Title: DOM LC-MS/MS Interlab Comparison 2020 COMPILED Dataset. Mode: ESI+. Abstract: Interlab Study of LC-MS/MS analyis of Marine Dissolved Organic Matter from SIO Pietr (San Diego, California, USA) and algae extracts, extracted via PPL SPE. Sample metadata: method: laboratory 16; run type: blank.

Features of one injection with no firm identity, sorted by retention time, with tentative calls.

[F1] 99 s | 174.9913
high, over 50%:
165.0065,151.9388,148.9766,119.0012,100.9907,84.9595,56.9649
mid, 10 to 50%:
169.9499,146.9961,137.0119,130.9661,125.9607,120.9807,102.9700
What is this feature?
Reads as inorganic or metal-containing ion.

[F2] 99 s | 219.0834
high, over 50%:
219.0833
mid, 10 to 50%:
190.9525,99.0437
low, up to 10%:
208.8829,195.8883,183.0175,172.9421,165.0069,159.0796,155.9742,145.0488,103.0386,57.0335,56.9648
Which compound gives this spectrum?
Formula: undetermined. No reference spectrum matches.

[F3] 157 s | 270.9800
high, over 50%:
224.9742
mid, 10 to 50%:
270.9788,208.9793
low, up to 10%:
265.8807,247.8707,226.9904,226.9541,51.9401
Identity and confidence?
Reads as inorganic or metal-containing ion.

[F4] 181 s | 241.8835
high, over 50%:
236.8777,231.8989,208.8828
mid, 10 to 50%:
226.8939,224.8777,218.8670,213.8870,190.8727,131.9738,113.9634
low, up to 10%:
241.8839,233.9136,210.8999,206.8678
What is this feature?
Reads as inorganic or metal-containing ion.

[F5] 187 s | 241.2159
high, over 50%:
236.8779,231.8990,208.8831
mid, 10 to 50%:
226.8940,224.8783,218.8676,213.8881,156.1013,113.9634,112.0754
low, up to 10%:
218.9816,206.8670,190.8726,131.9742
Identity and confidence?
Formula: undetermined. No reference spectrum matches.

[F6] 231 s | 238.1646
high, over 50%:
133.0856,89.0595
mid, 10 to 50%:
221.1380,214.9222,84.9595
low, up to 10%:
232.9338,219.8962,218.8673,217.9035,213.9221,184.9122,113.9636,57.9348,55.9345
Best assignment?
Losses from the precursor: NH3 to 221.1380. Best ion formula, uncertain: C10H24NO5+. This spectrum alone may not be enough to confirm it.
Ranked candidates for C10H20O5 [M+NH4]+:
15-Crown-5, C1COCCOCCOCCOCCO1 25%
1,2,5,8,11-pentaoxacyclopentadecane, C1CCOOCCOCCOCCOC1 4%
something else 71%

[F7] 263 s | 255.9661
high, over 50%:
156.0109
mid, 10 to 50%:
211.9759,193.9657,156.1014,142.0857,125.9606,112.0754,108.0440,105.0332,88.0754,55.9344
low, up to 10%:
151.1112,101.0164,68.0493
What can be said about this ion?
Losses from the precursor: CO2 to 211.9759. Formula: undetermined. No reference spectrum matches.

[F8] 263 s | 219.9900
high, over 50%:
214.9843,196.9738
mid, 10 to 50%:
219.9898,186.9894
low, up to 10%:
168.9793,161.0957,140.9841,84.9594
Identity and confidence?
Reads as inorganic or metal-containing ion.

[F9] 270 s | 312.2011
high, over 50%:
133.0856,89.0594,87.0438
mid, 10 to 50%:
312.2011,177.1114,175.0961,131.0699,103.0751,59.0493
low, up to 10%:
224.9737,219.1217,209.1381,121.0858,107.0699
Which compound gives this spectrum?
Likely formula C13H26O7 ([M+NH4]+, ion C13H30NO7+).
Ranked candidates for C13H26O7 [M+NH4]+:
COCCOCCOCCOCCOCCC(=O)OC 29%
OCCOCCOCCOCCOCCOCC1CO1 4%
COCCOCCOCCOCCOCCOCC=O 4%
something else 63%

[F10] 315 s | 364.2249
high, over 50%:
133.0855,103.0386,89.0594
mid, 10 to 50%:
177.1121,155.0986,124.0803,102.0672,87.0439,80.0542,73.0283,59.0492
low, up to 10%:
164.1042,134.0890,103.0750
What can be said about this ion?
Formula: undetermined. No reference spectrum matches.

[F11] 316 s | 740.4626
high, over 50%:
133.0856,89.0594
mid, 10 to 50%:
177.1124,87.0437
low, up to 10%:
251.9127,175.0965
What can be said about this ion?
Fragment formulas: 177.1124 C8H17O4+, 133.0856 C6H13O3+, 89.0594 C4H9O2+, 87.0437 C4H7O2+. [M+NH4]+ of C32H66O17, probably HO-PEG16-OH, OCCOCCOCCOCCOCCOCCOCCOCCOCCOCCOCCOCCOCCOCCOCCOCCO. Class: Organooxygen compounds.
Ranked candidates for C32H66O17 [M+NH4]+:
HO-PEG16-OH, OCCOCCOCCOCCOCCOCCOCCOCCOCCOCCOCCOCCOCCOCCOCCOCCO 83%
something else 17%

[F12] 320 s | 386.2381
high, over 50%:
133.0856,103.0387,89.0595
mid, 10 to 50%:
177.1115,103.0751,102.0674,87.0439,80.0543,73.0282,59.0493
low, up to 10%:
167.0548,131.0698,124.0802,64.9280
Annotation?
Likely formula C16H32O9 ([M+NH4]+, ion C16H36NO9+).

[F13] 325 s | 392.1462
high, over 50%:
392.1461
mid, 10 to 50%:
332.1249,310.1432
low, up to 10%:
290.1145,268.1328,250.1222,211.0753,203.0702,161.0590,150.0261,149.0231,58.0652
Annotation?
Losses from the precursor: C2H4O2 to 332.1249. [M+Na]+ of C21H23NO5, probably Diacetylmorphine (Heroin), CC(=O)Oc1ccc2c3c1OC1C(OC(C)=O)C=CC4C(C2)N(C)CCC341. Class: Morphinans.
Ranked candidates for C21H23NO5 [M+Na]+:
Diacetylmorphine (Heroin), CC(=O)Oc1ccc2c3c1OC1C(OC(C)=O)C=CC4C(C2)N(C)CCC341 81%
CC(=O)OC12CCC(=O)C3Oc4c(C)ccc5c4C31CCN(C(C)=O)C2C5 6%
COc1ccc2c3c1OC1C(OC(C)=O)=CCC4C(C2)N(C(C)=O)CCC314 3%
something else 10%

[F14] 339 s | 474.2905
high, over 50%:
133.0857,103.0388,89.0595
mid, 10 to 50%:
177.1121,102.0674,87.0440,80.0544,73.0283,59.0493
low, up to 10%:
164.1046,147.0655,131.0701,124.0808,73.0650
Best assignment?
Fragment formulas: 103.0388 C4H7O3+, 89.0595 C4H9O2+. Likely formula C20H40O11 ([M+NH4]+, ion C20H44NO11+).

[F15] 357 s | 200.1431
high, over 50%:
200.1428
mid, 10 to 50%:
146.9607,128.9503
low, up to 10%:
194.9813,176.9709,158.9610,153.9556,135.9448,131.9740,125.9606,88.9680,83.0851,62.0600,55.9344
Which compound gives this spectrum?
Reads as inorganic or metal-containing ion.

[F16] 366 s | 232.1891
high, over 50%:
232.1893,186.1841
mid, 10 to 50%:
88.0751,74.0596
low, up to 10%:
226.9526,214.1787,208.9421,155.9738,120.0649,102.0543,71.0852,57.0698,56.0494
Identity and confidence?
Losses from the precursor: H2O to 214.1787, CH2O2 to 186.1841. Formula: undetermined. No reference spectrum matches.

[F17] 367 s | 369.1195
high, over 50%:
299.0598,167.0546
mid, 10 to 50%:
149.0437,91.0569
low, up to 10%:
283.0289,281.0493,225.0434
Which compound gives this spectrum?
Reads as siloxane background ion.

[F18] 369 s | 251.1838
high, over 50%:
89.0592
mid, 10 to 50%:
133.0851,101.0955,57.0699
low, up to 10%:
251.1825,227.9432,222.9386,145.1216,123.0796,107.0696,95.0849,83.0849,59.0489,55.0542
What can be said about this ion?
Assigned ions: 133.0851 C6H13O3+, 89.0592 C4H9O2+, 57.0699 C4H9+. [M+H]+ of C12H26O5, probably Tetraethyleneglycol monobutyl ether, CCCCOCCOCCOCCOCCO. Class: Organooxygen compounds.
Ranked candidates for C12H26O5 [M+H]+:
Tetraethyleneglycol monobutyl ether, CCCCOCCOCCOCCOCCO 78%
something else 22%

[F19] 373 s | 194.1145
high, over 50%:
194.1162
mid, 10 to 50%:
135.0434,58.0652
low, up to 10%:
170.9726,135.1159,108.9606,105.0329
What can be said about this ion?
Likely formula C11H15NO2 ([M+H]+, ion C11H16NO2+).
Ranked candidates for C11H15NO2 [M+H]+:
Butyl 4-aminobenzoate, CCCCOC(=O)c1ccc(N)cc1 26%
something else 74%

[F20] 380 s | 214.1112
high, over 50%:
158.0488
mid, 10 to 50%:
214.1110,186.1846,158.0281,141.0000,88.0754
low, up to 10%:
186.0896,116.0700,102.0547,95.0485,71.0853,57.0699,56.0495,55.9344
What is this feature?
Losses from the precursor: C4H8 to 158.0488. Formula: undetermined. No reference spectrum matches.

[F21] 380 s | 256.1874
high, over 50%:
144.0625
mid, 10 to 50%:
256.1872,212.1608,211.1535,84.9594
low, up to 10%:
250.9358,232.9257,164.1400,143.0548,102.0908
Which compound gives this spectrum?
Best ion formula, uncertain: C12H27NNaO3+. Another ion of the same compound would help confirm this.

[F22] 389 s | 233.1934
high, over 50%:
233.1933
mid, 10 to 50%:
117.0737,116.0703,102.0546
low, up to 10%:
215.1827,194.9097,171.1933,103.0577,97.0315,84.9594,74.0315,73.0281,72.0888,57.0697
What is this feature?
Likely formula C12H25NO3 ([M+H]+, ion C12H26NO3+). The selected precursor is its M+1 isotope peak.

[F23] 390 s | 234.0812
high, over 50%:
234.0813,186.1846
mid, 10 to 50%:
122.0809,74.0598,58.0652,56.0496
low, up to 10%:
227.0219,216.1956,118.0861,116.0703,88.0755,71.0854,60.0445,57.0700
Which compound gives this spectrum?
Formula: undetermined. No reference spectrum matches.

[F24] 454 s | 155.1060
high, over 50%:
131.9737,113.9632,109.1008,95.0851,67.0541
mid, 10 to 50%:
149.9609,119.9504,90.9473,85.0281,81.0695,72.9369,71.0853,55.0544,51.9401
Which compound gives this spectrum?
Losses from the precursor: CH2O2 to 109.1008, C2H4O2 to 95.0851. Peaks explained: 95.0851 C7H11+, 67.0541 C5H7+. Composition C9H15O2+; not identified further.
Ranked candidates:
5-pentyl-3H-furan-2-one, CCCCCC1=CCC(=O)O1 as [M+H]+ 9%
4-oxononanoic acid, CCCCCC(=O)CCC(=O)O as [M+H-H2O]+ 6%
something else 85%

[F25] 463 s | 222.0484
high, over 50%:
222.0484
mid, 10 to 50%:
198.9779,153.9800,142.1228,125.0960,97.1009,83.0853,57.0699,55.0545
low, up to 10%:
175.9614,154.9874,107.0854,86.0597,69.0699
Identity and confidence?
Assigned ions: 142.1228 C8H16NO+, 107.0854 C8H11+, 97.1009 C7H13+, 83.0853 C6H11+, 57.0699 C4H9+, 55.0545 C4H7+. Best ion formula, uncertain: C8H17BrNO+.
Ranked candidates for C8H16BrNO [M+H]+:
CCCCCC(Br)CC(N)=O (in silico) 6%
8-bromooctanamide, NC(=O)CCCCCCCBr 4%
something else 90%

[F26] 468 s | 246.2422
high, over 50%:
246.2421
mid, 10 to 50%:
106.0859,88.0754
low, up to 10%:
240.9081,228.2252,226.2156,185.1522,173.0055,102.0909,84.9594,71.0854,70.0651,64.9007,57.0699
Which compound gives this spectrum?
Best ion formula, uncertain: C14H32NO2+. A better scan would help confirm this.

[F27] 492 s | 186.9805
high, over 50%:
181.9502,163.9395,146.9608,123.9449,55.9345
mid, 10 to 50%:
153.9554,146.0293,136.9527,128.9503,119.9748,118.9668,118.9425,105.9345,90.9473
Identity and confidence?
Reads as inorganic or metal-containing ion.

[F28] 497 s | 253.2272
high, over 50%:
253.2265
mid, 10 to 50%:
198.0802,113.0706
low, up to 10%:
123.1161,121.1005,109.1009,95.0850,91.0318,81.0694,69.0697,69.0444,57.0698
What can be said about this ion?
Fragments: 113.0706 C5H9N2O+, 109.1009 C8H13+, 95.0850 C7H11+, 81.0694 C6H9+, 69.0444 C3H5N2+, 57.0698 C4H9+. Best ion formula, uncertain: C15H29N2O+.

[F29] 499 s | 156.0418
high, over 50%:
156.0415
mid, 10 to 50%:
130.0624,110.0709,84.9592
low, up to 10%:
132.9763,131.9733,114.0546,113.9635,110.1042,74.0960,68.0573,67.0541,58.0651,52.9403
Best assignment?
Losses from the precursor: H3PO4 to 58.0651. Formula: undetermined. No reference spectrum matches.
